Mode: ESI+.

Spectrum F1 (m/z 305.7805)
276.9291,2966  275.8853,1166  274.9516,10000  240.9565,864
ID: Reads as inorganic or metal-containing ion. Confidence 0.65. tR 309 s.

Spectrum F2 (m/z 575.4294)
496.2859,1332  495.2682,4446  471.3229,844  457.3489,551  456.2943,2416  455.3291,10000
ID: Ion formula probably C35H59O6+. Some main peaks are unassigned, so the spectrum may be mixed. tR 670 s.

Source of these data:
Organism or sample type: Fungi
MS platform: amaZon X
Preparation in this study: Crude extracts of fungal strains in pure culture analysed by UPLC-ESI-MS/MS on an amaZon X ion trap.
Setting: root endosphere isolate
Method: UPLC-ESI-MS/MS, amaZon X
Material: crude extract of pure fungal culture
Project: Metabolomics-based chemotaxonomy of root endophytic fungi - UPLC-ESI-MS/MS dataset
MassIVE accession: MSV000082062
